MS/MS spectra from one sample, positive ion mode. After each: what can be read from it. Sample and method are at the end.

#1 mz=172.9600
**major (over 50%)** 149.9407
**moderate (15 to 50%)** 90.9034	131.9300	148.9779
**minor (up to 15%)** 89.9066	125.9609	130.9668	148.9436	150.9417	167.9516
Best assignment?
Reads as inorganic or metal-containing ion. RT = 7.7 min

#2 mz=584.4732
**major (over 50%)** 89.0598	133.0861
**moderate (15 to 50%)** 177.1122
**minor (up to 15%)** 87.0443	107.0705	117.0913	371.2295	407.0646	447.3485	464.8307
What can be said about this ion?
Main product ions: 177.1122 C8H17O4+, 133.0861 C6H13O3+, 89.0598 C4H9O2+. Tentatively CCCCCCCCCCCCCCOCCOCCOCCOCCOCCOCCOCCOCCO or a related isomer (C30H62O9, [M+NH4]+). Class: Organooxygen compounds. RT = 7.7 min.
Ranked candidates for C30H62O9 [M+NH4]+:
- CCCCCCCCCCCCCCOCCOCCOCCOCCOCCOCCOCCOCCO (60%)
- something else (40%)

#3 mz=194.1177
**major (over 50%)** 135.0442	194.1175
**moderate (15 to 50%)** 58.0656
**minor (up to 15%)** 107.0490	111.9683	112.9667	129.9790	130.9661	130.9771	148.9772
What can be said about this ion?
Mass differences fit C3H9N to 135.0442. C11H16NO2+; most likely C11H16NO2 as [M]+. No structure assigned. RT = 7.6 min.
Ranked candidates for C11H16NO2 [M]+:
- (4-carboxyphenyl)methyl-trimethylazanium, C[N+](C)(C)Cc1ccc(C(=O)O)cc1 (51%)
- something else (49%)

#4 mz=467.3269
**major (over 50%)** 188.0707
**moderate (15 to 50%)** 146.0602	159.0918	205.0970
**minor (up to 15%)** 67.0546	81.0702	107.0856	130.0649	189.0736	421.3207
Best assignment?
Assigned ions: 205.0970 C11H13N2O2+, 188.0707 C11H10NO2+, 159.0918 C10H11N2+, 146.0602 C9H8NO+. Tentatively the lipid FA 18:2 amide of tryptophan (C29H42N2O3, [M+H]+). RT = 7.6 min

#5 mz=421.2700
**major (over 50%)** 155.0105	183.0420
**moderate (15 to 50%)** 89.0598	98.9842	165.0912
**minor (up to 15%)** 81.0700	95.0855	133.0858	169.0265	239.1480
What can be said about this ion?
Tentative composition C21H42O6P+. RT = 7.4 min

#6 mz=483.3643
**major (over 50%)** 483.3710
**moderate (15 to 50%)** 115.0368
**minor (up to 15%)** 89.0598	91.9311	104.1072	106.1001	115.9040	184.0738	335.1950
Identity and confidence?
Fragments with one fitting formula: 104.1072 C5H14NO+, 89.0598 C4H9O2+. Often a marker: 104.1072 (choline); isomers are possible. RT = 7.7 min

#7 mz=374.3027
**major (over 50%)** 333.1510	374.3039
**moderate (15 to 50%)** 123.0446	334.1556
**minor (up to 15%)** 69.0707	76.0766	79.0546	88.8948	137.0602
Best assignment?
Ion formula C22H41NNaO2+; adduct and structure open. This ion alone may not settle the call. Much of the strong signal is not assigned to this ion. RT = 7.5 min

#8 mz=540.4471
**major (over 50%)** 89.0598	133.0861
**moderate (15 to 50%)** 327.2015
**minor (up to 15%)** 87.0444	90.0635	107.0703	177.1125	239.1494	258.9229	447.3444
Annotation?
Tentatively CCCCCCCCCCCCCCOCCOCCOCCOCCOCCOCCOCCO or a related isomer (C28H58O8, [M+NH4]+). Class: Organooxygen compounds. RT = 7.7 min.
Ranked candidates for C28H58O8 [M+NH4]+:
- CCCCCCCCCCCCCCOCCOCCOCCOCCOCCOCCOCCO (61%)
- something else (39%)

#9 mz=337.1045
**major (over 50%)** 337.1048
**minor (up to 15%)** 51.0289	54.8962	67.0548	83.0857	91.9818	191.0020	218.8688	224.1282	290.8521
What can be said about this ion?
Tentative composition C18H18NaO5+. A better scan would help confirm this. RT = 7.7 min

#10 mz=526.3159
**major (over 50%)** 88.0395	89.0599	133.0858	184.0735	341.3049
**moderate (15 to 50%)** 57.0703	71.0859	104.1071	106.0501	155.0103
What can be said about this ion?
Tentative composition C24H49NO9P+. A better scan would help confirm this. RT = 7.4 min

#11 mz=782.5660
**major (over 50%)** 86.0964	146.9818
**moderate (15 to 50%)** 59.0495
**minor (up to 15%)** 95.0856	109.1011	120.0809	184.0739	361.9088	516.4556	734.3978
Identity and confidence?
Peaks explained: 146.9818 C2H5NaO4P+, 120.0809 C8H10N+, 86.0964 C5H12N+, 59.0495 C3H7O+. Tentative composition C42H82NNaO8P+. RT = 7.5 min

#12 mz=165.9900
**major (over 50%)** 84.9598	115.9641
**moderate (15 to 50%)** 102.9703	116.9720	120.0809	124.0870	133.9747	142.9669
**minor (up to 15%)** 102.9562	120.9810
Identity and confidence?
Reads as inorganic or metal-containing ion. A better scan would help confirm this. RT = 7.3 min

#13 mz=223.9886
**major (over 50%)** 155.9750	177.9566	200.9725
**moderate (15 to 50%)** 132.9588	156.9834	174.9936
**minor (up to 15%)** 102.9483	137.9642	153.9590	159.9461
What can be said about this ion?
Reads as inorganic or metal-containing ion. RT = 7.7 min

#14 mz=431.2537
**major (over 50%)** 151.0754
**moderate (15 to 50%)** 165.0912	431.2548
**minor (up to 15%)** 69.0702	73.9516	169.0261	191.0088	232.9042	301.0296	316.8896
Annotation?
Tentative composition C24H35N2O5+. A better scan would help confirm this. RT = 7.6 min

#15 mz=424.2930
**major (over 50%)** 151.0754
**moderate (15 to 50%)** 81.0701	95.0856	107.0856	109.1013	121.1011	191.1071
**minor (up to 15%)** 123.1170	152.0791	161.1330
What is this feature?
Tentative composition C28H39O3+. The selected precursor is its M+1 isotope peak. RT = 7.5 min

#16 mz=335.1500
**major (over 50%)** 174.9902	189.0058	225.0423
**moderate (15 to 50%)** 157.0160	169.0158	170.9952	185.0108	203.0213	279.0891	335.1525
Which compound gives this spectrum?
Probably not a sample metabolite as such: nickel adduct ion, NiC16H27N3O+. RT = 7.4 min

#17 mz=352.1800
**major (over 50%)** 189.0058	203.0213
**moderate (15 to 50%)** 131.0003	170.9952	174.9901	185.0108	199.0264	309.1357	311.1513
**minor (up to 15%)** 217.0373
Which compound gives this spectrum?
Reads as metal adduct ion. RT = 7.7 min

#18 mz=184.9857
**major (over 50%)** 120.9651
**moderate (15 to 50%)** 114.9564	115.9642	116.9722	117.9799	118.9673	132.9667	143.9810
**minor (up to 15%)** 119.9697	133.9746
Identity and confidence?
Reads as inorganic or metal-containing ion. RT = 7.7 min

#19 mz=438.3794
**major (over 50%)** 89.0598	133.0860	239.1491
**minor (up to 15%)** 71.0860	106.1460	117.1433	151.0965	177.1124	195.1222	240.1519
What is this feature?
C23H52NO6+; most likely C23H48O6 as [M+NH4]+. No structure assigned. Class: Organooxygen compounds. RT = 7.4 min.
Ranked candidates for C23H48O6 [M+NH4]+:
- 2-[2-[2-[2-(2-tridecoxyethoxy)ethoxy]ethoxy]ethoxy]ethanol, CCCCCCCCCCCCCOCCOCCOCCOCCOCCO (20%)
- CCCCCCCCCCCC(C)OCCOCCOCCOCCOCCO (in silico) (11%)
- something else (69%)

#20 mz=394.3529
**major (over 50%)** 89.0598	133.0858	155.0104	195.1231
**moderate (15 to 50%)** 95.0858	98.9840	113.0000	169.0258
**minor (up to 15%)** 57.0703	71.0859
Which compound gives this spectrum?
Tentative composition C21H48NO5+. Class: Organooxygen compounds. RT = 7.4 min.
Ranked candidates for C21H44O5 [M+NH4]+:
- 2-[2-[2-(2-tridecoxyethoxy)ethoxy]ethoxy]ethanol, CCCCCCCCCCCCCOCCOCCOCCOCCO (27%)
- 2-[2-[2-(2-tridecan-7-yloxyethoxy)ethoxy]ethoxy]ethanol, CCCCCCC(CCCCCC)OCCOCCOCCOCCO (4%)
- CCCCCCCCCCCC(C)OCCOCCOCCOCCO (in silico) (4%)
- something else (65%)

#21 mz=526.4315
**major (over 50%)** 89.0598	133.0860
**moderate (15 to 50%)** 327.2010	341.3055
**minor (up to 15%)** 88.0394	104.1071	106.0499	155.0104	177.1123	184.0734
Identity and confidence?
C27H60NO8+; most likely C27H56O8 as [M+NH4]+. No structure assigned. RT = 7.3 min.
Ranked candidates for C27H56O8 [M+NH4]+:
- CCCCCCCCCCCCCOCCOCCOCCOCCOCCOCCOCCO (22%)
- CCCCCCCCCCCC(C)OCCOCCOCCOCCOCCOCCOCCO (in silico) (6%)
- CC(C)CCCCCCCCCCOCCOCCOCCOCCOCCOCCOCCO (4%)
- something else (68%)

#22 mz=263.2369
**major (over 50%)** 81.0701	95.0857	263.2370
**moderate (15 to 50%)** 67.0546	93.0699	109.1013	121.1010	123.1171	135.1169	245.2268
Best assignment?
Mass differences fit H2O to 245.2268. Ion formula C18H31O+; adduct and structure open. Class: Fatty Acyls. RT = 7.4 min

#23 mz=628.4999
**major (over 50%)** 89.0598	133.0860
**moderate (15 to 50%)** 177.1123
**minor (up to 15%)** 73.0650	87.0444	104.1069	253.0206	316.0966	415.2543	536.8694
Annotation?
Assigned ions: 133.0860 C6H13O3+, 89.0598 C4H9O2+. Tentatively CCCCCCCCCCCCCCOCCOCCOCCOCCOCCOCCOCCOCCOCCO or a related isomer (C32H66O10, [M+NH4]+). Class: Organooxygen compounds. RT = 7.7 min.
Ranked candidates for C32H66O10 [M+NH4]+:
- CCCCCCCCCCCCCCOCCOCCOCCOCCOCCOCCOCCOCCOCCO (66%)
- something else (34%)

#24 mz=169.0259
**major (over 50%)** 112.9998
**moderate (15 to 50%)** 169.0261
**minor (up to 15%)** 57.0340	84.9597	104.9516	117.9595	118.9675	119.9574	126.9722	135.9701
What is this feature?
C4H10O5P+; most likely C4H9O5P as [M+H]+. No structure assigned. Class: Organic phosphoric acids and derivatives. A better scan would help confirm this. RT = 7.7 min.
Ranked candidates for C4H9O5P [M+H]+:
- methyl oxiran-2-ylmethyl hydrogen phosphate, COP(=O)(O)OCC1CO1 (12%)
- COP1(=O)OCC(O)CO1 (3%)
- something else (85%)

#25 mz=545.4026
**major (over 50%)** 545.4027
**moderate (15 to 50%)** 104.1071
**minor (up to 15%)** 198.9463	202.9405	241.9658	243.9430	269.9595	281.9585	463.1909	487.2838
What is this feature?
Ion formula C28H58NaO8+; adduct and structure open. This ion alone may not settle the call. RT = 7.7 min

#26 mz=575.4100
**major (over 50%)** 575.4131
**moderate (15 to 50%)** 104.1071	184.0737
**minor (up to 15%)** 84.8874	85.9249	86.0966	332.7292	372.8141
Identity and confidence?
Fragments with one fitting formula: 104.1071 C5H14NO+, 86.0966 C5H12N+. Often a marker: 104.1071 (choline); isomers are possible. RT = 7.3 min

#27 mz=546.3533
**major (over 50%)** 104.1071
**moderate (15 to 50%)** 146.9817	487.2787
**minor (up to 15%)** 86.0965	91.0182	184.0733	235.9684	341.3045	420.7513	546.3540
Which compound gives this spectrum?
C26H54NNaO7P+; most likely C26H54NO7P as [M+Na]+. No structure assigned. Class: Glycerophospholipids. RT = 7.5 min

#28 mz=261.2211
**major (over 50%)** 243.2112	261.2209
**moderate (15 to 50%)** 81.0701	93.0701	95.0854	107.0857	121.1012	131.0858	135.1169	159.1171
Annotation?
Mass differences fit H2O to 243.2112. Tentatively the lipid FA 18:3 (C18H30O2, [M+H-H2O]+). RT = 7.4 min

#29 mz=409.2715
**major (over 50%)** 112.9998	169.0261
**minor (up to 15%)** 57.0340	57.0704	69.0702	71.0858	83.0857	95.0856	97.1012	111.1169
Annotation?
C20H42O6P+; most likely C20H41O6P as [M+H]+. No structure assigned. RT = 7.6 min.
Ranked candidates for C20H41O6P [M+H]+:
- CCCCCCCCCCCCCCCC1OCC(COP(=O)(O)OC)O1 (in silico) (19%)
- something else (81%)

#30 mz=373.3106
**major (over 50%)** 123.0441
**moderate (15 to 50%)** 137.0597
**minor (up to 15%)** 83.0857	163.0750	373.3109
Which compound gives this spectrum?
Tentative composition C25H41O2+. This ion alone may not settle the call. RT = 7.4 min

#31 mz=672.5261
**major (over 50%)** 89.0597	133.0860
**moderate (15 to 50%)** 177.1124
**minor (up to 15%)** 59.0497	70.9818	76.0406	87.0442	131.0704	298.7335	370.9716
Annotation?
C34H74NO11+; most likely C34H70O11 as [M+NH4]+. No structure assigned. Class: Organooxygen compounds. RT = 7.6 min.
Ranked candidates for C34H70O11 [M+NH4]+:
- CCCCCCCCCCCCCCOCCOCCOCCOCCOCCOCCOCCOCCOCCOCCO (28%)
- CCCCCCCCCCCCC(C)OCCOCCOCCOCCOCCOCCOCCOCCOCCOCCO (in silico) (5%)
- something else (67%)

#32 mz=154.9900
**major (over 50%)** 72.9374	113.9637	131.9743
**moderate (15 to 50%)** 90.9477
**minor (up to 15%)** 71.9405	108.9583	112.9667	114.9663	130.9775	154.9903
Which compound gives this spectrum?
Reads as inorganic or metal-containing ion. RT = 7.3 min

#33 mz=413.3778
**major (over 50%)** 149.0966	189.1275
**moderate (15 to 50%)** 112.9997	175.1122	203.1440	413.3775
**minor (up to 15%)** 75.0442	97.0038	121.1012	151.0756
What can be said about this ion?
Tentative composition C29H49O+. RT = 7.7 min

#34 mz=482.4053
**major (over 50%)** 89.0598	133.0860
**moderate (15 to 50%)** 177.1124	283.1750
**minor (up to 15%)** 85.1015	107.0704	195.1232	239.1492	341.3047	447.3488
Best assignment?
C25H56NO7+; most likely C25H52O7 as [M+NH4]+. No structure assigned. Class: Organooxygen compounds. RT = 7.3 min.
Ranked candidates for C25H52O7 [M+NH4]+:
- CCCCCCCCCCCCCOCCOCCOCCOCCOCCOCCO (27%)
- CCCCCCCCCCCC(C)OCCOCCOCCOCCOCCOCCO (in silico) (8%)
- something else (65%)

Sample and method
Sample origin: Mus musculus
Acquired on: Q Exactive
Method: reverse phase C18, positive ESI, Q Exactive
Extract: methanol-water (1:1)
Study: ABX 3D Mouse Plates 1-16
